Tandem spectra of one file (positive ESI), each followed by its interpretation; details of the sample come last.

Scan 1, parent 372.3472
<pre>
(372.3472 302) precursor
(331.2242 45)
(297.2787 24)
(283.2633 1000) C18H35O2+ loss of C4H11NO
(162.0763 47)
(116.1070 128) C6H14NO+
(98.0965 97) C6H12N+
(95.0856 20)
</pre>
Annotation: [M]+ of C22H46NO3; probably 2-hexadecanoyloxyethyl-(2-hydroxyethyl)-dimethylazanium, CCCCCCCCCCCCCCCC(=O)OCC[N+](C)(C)CCO or a near isomer. tR 10.8 min.
Possible structures for C22H46NO3 [M]+ (probability): 2-hexadecanoyloxyethyl-(2-hydroxyethyl)-dimethylazanium, CCCCCCCCCCCCCCCC(=O)OCC[N+](C)(C)CCO (0.78) | other (0.22)

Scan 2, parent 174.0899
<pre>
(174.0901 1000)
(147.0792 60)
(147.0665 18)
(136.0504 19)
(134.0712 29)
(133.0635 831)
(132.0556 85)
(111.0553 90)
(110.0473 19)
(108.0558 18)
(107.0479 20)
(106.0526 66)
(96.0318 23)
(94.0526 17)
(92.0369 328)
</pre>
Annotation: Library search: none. No formula scored well. By mass alone: 132.0556 C7H6N3+. tR 11.9 min.

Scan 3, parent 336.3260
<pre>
(336.3265 158) precursor
(319.3015 323)
(301.2892 211) C22H37+ loss of H2O + NH3
(151.0965 665)
(135.1168 130) C10H15+
(133.1013 114) C10H13+
(133.0860 285)
(123.1168 169) C9H15+
(121.1011 145) C9H13+
(111.1168 109) C8H15+
(109.1012 304) C8H13+
(97.1012 246) C7H13+
(95.0855 442) C7H11+
(93.0699 98) C7H9+
(89.0598 1000)
(85.1013 223) C6H13+
(83.0856 254) C6H11+
(81.0700 388) C6H9+
</pre>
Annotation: Tentative composition C22H42NO+. tR 11.0 min.

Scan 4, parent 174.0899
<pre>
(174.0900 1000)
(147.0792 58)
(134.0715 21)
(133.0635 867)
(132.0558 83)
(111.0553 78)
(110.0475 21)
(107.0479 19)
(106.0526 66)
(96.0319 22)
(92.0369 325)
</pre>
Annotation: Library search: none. No formula scored well. By mass alone: 132.0558 C7H6N3+. tR 12.2 min.

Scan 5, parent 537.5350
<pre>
(537.5352 60) precursor
(310.3105 100) C20H40NO+
(309.3266 27)
(299.3058 189) C18H39N2O+
(282.2792 1000) C18H36NO+
(281.2952 281) C18H37N2+
(271.2744 22)
(254.2479 95) C16H32NO+
(253.2639 32)
</pre>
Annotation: [M+H]+ of C34H68N2O2; a weak lead is N-[2-(hexadecanoylamino)ethyl]hexadecanamide, CCCCCCCCCCCCCCCC(=O)NCCNC(=O)CCCCCCCCCCCCCCC or something close to it. Class: Fatty Acyls. tR 11.4 min.
Possible structures for C34H68N2O2 [M+H]+ (probability): N-[2-(hexadecanoylamino)ethyl]hexadecanamide, CCCCCCCCCCCCCCCC(=O)NCCNC(=O)CCCCCCCCCCCCCCC (0.57) | CCCCCCCCCCCCCCCCCC(=O)NCCNC(=O)CCCCCCCCCCCCC (in silico) (0.04) | other (0.39)

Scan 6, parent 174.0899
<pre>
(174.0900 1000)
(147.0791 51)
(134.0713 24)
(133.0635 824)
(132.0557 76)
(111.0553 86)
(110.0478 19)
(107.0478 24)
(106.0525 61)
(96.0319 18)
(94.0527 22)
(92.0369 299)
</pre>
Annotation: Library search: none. No formula scored well. By mass alone: 132.0557 C7H6N3+. tR 12.1 min.

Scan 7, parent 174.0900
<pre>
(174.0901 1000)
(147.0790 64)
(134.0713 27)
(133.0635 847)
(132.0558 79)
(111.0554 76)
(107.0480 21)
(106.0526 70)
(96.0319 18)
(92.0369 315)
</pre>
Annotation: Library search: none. No formula scored well. By mass alone: 132.0558 C7H6N3+. tR 12.3 min.

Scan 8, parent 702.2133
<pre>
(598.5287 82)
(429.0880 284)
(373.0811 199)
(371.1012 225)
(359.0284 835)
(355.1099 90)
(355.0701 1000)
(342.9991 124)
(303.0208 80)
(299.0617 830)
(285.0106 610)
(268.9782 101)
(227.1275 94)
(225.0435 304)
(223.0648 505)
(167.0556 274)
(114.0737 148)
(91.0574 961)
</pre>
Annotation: Likely siloxane background ion. tR 12.1 min.

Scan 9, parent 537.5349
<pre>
(537.5356 59) precursor
(310.3101 85) C20H40NO+
(309.3268 25)
(299.3058 190) C18H39N2O+
(282.2793 1000) C18H36NO+
(281.2953 281) C18H37N2+
(254.2479 88) C16H32NO+
(253.2639 30)
</pre>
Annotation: [M+H]+ of C34H68N2O2; a weak lead is N-[2-(hexadecanoylamino)ethyl]hexadecanamide, CCCCCCCCCCCCCCCC(=O)NCCNC(=O)CCCCCCCCCCCCCCC or something close to it. Class: Fatty Acyls. tR 11.5 min.
Possible structures for C34H68N2O2 [M+H]+ (probability): N-[2-(hexadecanoylamino)ethyl]hexadecanamide, CCCCCCCCCCCCCCCC(=O)NCCNC(=O)CCCCCCCCCCCCCCC (0.57) | CCCCCCCCCCCCCCCCCC(=O)NCCNC(=O)CCCCCCCCCCCCC (in silico) (0.04) | other (0.39)

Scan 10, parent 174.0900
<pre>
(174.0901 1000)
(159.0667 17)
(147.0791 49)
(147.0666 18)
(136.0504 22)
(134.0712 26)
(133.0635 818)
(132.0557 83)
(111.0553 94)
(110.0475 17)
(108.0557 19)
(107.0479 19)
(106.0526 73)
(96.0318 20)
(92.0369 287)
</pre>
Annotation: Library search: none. No formula scored well. By mass alone: 132.0557 C7H6N3+. tR 11.7 min.

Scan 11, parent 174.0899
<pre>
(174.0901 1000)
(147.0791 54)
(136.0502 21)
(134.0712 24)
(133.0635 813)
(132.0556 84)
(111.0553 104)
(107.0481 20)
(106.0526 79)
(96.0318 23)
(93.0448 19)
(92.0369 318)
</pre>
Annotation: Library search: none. No formula scored well. By mass alone: 132.0556 C7H6N3+. tR 11.5 min.

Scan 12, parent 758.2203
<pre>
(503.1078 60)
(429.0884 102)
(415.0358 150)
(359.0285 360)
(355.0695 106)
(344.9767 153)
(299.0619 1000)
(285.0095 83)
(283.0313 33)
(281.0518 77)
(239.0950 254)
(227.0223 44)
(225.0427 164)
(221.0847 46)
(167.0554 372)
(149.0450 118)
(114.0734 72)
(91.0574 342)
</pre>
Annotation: Likely siloxane background ion. tR 12.5 min.

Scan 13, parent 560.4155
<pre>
(525.3789 422) C30H53O7+ loss of H2O + NH3
(427.3058 341) C24H43O6+
(399.2742 337) C22H39O6+
(371.2432 323) C20H35O6+
(355.2845 631) C21H39O4+
(343.2109 116) C18H31O6+
(227.1279 1000) C12H19O4+
(189.1122 434) C9H17O4+
(171.1021 91) C9H15O3+
(155.1431 117) C10H19O+
(127.1118 145) C8H15O+
(125.0962 366) C8H13O+
(109.1012 160) C8H13+
(99.0805 127) C6H11O+
(97.1011 261) C7H13+
(95.0855 217) C7H11+
(83.0855 101) C6H11+
(81.0701 133) C6H9+
</pre>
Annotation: Tentative composition C30H58NO8+. tR 11.5 min.

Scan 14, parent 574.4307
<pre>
(539.3947 199) C31H55O7+ loss of H2O + NH3
(469.3528 374) C27H49O6+
(383.3155 806) C23H43O4+
(301.1647 691) C15H25O6+
(239.2361 86) C16H31O+
(213.1122 1000) C11H17O4+
(175.0965 460) C8H15O4+
(157.0859 180) C8H13O3+
(139.0754 73) C8H11O2+
(129.0911 61) C7H13O2+
(123.1168 53) C9H15+
(111.0804 233) C7H11O+
(109.1013 85) C8H13+
(97.1012 55) C7H13+
(95.0855 175) C7H11+
(85.1013 77) C6H13+
(83.0857 409) C6H11+
(81.0698 77) C6H9+
</pre>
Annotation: Tentative composition C31H60NO8+. tR 11.9 min.

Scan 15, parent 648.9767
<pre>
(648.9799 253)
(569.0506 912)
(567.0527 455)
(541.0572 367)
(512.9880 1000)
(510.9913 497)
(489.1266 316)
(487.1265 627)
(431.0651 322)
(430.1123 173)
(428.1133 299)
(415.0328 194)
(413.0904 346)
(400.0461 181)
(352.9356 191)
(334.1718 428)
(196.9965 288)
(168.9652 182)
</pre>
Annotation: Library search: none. No formula scored well. tR 11.4 min.

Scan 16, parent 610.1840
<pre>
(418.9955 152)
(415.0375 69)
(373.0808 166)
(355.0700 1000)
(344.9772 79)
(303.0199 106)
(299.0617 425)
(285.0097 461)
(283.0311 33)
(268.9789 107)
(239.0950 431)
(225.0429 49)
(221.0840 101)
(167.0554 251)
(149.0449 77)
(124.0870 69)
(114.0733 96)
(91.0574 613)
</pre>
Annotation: Likely siloxane background ion. tR 12.2 min.

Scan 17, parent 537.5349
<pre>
(537.5346 64) precursor
(310.3107 73) C20H40NO+
(299.3057 194) C18H39N2O+
(282.2793 1000) C18H36NO+
(281.2953 294) C18H37N2+
(254.2483 77) C16H32NO+
(253.2637 22)
</pre>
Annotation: [M+H]+ of C34H68N2O2; a weak lead is N-[2-(hexadecanoylamino)ethyl]hexadecanamide, CCCCCCCCCCCCCCCC(=O)NCCNC(=O)CCCCCCCCCCCCCCC or something close to it. Class: Fatty Acyls. tR 11.8 min.
Possible structures for C34H68N2O2 [M+H]+ (probability): N-[2-(hexadecanoylamino)ethyl]hexadecanamide, CCCCCCCCCCCCCCCC(=O)NCCNC(=O)CCCCCCCCCCCCCCC (0.57) | CCCCCCCCCCCCCCCCCC(=O)NCCNC(=O)CCCCCCCCCCCCC (in silico) (0.04) | other (0.39)

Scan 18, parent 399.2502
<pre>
(399.2503 92) precursor
(341.7043 55)
(299.1624 373) C12H28O6P+
(199.0730 1000) C6H16O5P+
(143.0107 180) C2H8O5P+
(142.1227 54)
(124.9998 73) C2H6O4P+
(123.0418 139)
(116.1069 210)
(112.0866 59)
(101.0960 283) C6H13O+
(98.9843 152) H4O4P+
(98.0966 130)
(83.0856 281) C6H11+
(79.0718 48)
(77.9755 47)
</pre>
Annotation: Likely Tri(butoxyethyl)phosphate, CCCCOCCOP(=O)(OCCOCCCC)OCCOCCCC (C18H39O7P, [M+H]+). Class: Organic phosphoric acids and derivatives. tR 12.1 min.
Possible structures for C18H39O7P [M+H]+ (probability): Tri(butoxyethyl)phosphate, CCCCOCCOP(=O)(OCCOCCCC)OCCOCCCC (0.87) | other (0.13)

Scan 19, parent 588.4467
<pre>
(553.4097 224) C32H57O7+ loss of H2O + NH3
(483.3681 420) C28H51O6+
(383.3159 732) C23H43O4+
(315.1805 744) C16H27O6+
(239.2371 85) C16H31O+
(227.1279 1000) C12H19O4+
(189.1122 495) C9H17O4+
(171.1015 115) C9H15O3+
(153.0914 51) C9H13O2+
(125.0961 433) C8H13O+
(123.1168 49) C9H15+
(109.1010 110) C8H13+
(107.0856 101) C8H11+
(97.1012 395) C7H13+
(95.0856 137) C7H11+
(85.1014 72) C6H13+
(83.0857 162) C6H11+
(81.0700 111) C6H9+
</pre>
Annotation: Tentative composition C32H62NO8+. tR 12.1 min.

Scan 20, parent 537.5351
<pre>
(537.5352 64) precursor
(310.3105 109) C20H40NO+
(309.3263 35)
(299.3057 179) C18H39N2O+
(282.2792 1000) C18H36NO+
(281.2952 295) C18H37N2+
(254.2479 104) C16H32NO+
(253.2638 31)
</pre>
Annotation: [M+H]+ of C34H68N2O2; a weak lead is N-[2-(hexadecanoylamino)ethyl]hexadecanamide, CCCCCCCCCCCCCCCC(=O)NCCNC(=O)CCCCCCCCCCCCCCC or something close to it. Class: Fatty Acyls. tR 11.3 min.
Possible structures for C34H68N2O2 [M+H]+ (probability): N-[2-(hexadecanoylamino)ethyl]hexadecanamide, CCCCCCCCCCCCCCCC(=O)NCCNC(=O)CCCCCCCCCCCCCCC (0.57) | CCCCCCCCCCCCCCCCCC(=O)NCCNC(=O)CCCCCCCCCCCCC (in silico) (0.04) | other (0.39)

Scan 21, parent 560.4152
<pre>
(525.3787 101) C30H53O7+ loss of H2O + NH3
(455.3373 711) C26H47O6+
(383.3621 68)
(383.3155 1000) C23H43O4+
(287.1494 353) C14H23O6+
(239.2369 94) C16H31O+
(199.0965 735) C10H15O4+
(161.0810 156) C7H13O4+
(143.0704 549) C7H11O3+
(125.0595 91) C7H9O2+
(115.0756 75) C6H11O2+
(109.1015 62) C8H13+
(97.1014 89) C7H13+
(97.0648 135) C6H9O+
(95.0855 156) C7H11+
(85.1014 128) C6H13+
(83.0857 112) C6H11+
(81.0700 136) C6H9+
</pre>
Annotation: Tentative composition C30H58NO8+. tR 11.8 min.

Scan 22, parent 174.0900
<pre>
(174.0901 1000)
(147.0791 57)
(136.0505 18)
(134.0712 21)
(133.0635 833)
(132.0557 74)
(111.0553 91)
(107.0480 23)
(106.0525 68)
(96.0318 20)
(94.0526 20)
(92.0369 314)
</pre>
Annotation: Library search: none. No formula scored well. By mass alone: 132.0557 C7H6N3+. tR 12.0 min.

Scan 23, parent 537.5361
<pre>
(537.5354 64) precursor
(310.3102 84) C20H40NO+
(309.3271 23)
(299.3057 220) C18H39N2O+
(282.2792 1000) C18H36NO+
(281.2951 286) C18H37N2+
(271.2752 24)
(254.2479 90) C16H32NO+
(253.2644 28)
</pre>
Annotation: [M+H]+ of C34H68N2O2; a weak lead is N-[2-(hexadecanoylamino)ethyl]hexadecanamide, CCCCCCCCCCCCCCCC(=O)NCCNC(=O)CCCCCCCCCCCCCCC or something close to it. Class: Fatty Acyls. tR 11.7 min.
Possible structures for C34H68N2O2 [M+H]+ (probability): N-[2-(hexadecanoylamino)ethyl]hexadecanamide, CCCCCCCCCCCCCCCC(=O)NCCNC(=O)CCCCCCCCCCCCCCC (0.57) | CCCCCCCCCCCCCCCCCC(=O)NCCNC(=O)CCCCCCCCCCCCC (in silico) (0.04) | other (0.39)

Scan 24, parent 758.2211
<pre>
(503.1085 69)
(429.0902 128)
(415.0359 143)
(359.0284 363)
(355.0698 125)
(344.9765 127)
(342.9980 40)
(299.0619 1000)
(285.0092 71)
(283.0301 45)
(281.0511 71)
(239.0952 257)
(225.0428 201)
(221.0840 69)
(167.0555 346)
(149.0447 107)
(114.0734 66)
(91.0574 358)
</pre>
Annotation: Likely siloxane background ion. tR 12.3 min.

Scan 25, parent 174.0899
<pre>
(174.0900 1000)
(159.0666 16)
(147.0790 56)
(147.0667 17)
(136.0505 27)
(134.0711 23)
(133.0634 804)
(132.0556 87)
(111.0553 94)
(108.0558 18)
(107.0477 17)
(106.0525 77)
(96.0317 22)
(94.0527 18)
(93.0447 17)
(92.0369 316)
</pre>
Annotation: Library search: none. No formula scored well. By mass alone: 132.0556 C7H6N3+. tR 11.6 min.

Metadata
Source given for the study: environmental samples
Mass spectrometer: Q Exactive
Sample: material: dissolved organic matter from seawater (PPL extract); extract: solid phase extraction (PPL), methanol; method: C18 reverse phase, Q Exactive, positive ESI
Project: Lab ETNP 2017 and 2018
Accession: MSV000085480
